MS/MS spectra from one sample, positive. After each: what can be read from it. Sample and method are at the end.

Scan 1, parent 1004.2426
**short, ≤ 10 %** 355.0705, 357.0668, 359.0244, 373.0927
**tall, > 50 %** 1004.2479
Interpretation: Likely siloxane background ion. Retention 11.9 min.

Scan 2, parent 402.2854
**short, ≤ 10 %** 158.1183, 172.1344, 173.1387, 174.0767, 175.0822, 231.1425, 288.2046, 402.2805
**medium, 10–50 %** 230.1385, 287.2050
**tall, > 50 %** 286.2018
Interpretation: [M+H]+ of C21H39NO6; best candidate, uncertain: butyl 3-[bis(3-butoxy-3-oxopropyl)amino]propanoate, CCCCOC(=O)CCN(CCC(=O)OCCCC)CCC(=O)OCCCC. Retention 6.2 min.
Candidates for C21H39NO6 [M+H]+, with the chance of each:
butyl 3-[bis(3-butoxy-3-oxopropyl)amino]propanoate, CCCCOC(=O)CCN(CCC(=O)OCCCC)CCC(=O)OCCCC: 54%
CC(C)COC(=O)CCN(CCC(=O)OCC(C)C)CCC(=O)OCC(C)C: 9%
not listed: 37%

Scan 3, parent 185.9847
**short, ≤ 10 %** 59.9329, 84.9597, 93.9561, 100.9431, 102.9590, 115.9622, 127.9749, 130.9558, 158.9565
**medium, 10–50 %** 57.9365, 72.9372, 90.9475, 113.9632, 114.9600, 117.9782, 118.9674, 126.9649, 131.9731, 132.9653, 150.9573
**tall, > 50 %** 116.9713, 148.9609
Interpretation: Likely inorganic or metal-containing ion. Retention 13.3 min.

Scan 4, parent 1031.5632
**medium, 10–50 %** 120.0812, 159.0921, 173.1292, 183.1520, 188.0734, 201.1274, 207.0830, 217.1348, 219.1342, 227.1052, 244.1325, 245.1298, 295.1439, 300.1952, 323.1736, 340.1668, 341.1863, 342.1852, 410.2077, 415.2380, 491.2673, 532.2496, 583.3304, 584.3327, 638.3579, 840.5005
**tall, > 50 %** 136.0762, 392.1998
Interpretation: Low-mass fragments fit 159.0921 C10H11N2+, 136.0762 C8H10NO+, 120.0812 C8H10N+. Possible markers: 159.0921 (tryptophan immonium), 136.0762 (tyrosine immonium), 120.0812 (phenylalanine immonium). No confident formula. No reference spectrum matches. Retention 5.2 min.

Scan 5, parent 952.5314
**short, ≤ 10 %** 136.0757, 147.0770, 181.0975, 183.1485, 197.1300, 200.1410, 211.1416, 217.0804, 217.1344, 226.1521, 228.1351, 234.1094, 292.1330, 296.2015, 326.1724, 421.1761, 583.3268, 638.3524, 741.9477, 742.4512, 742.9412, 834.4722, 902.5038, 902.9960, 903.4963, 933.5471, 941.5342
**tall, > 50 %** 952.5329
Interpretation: No confident formula. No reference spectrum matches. Retention 4.9 min.

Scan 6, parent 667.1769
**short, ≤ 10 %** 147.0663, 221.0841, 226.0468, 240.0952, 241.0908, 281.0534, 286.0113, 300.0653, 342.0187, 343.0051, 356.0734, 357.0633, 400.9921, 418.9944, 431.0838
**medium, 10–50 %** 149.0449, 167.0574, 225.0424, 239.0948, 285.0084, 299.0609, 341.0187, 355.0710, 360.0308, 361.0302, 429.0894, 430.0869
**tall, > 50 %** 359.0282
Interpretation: Likely siloxane background ion. Retention 10.0 min.

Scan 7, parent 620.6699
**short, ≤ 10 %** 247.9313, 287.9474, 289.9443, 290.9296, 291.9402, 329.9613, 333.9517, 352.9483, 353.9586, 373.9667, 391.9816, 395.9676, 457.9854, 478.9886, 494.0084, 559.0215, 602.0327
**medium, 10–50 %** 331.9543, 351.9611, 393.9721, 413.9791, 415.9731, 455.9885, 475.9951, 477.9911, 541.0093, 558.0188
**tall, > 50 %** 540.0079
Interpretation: Likely inorganic or metal-containing ion. Retention 4.8 min.

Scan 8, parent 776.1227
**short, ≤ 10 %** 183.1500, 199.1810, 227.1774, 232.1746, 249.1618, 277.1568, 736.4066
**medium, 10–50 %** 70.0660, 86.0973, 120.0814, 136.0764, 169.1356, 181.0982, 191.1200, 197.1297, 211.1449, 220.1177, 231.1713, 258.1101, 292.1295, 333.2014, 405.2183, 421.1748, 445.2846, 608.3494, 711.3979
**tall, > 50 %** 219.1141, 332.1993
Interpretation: Low-mass fragments fit 136.0764 C8H10NO+, 120.0814 C8H10N+, 86.0973 C5H12N+. Possible markers: 136.0764 (tyrosine immonium), 120.0814 (phenylalanine immonium), 86.0973 (leucine or isoleucine immonium). No confident formula. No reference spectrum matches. Retention 5.3 min.

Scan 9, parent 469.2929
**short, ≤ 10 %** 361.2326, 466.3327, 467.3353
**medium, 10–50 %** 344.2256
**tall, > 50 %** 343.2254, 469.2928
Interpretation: C27H42NaO5+; most likely C27H42O5 as [M+Na]+. No structure assigned. Retention 8.4 min.

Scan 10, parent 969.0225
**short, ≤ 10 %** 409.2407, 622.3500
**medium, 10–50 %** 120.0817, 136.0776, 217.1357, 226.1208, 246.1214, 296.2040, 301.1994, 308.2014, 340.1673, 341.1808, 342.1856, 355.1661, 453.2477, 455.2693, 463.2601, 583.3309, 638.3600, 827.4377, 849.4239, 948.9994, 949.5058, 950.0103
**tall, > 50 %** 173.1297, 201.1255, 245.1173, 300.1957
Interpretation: Low-mass fragments fit 120.0817 C8H10N+. No confident formula. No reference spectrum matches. Retention 5.1 min.

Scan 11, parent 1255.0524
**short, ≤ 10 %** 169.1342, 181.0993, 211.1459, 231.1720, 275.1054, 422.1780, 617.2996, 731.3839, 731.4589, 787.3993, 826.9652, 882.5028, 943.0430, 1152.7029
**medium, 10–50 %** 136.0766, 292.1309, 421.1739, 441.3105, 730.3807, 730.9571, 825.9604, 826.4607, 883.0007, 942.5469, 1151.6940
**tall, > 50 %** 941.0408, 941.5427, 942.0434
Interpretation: Low-mass fragments fit 169.1342 C9H17N2O+, 136.0766 C8H10NO+. No confident formula. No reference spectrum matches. Retention 4.9 min.

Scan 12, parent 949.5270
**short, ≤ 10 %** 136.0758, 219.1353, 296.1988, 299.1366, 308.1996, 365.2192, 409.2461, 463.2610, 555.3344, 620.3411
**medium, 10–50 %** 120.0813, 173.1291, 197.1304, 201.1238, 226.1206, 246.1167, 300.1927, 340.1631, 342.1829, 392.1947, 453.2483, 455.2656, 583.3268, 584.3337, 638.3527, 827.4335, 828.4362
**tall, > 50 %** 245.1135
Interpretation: Low-mass fragments fit 136.0758 C8H10NO+, 120.0813 C8H10N+. No confident formula. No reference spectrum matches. Retention 5.3 min.

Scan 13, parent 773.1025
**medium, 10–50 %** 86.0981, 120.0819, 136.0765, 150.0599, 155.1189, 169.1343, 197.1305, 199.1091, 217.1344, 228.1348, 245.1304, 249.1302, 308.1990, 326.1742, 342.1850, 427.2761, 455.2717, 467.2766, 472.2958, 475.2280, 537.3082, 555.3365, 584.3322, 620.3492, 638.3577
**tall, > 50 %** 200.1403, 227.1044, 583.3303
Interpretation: Low-mass fragments fit 169.1343 C9H17N2O+, 136.0765 C8H10NO+. Possible markers: 136.0765 (tyrosine immonium). No confident formula. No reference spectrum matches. Retention 5.2 min.

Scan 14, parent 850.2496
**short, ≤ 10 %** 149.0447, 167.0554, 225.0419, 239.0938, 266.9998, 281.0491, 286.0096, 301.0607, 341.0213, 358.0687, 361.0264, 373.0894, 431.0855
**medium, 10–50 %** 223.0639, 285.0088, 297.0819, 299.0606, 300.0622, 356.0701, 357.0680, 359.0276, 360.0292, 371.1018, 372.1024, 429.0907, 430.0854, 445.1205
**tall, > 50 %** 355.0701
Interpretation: Likely siloxane background ion. Retention 10.9 min.

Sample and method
Source given for the study: food metagenome
MS platform: maXis
Method: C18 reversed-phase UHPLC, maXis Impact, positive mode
Extract: ethanol
Material: yogurt
Data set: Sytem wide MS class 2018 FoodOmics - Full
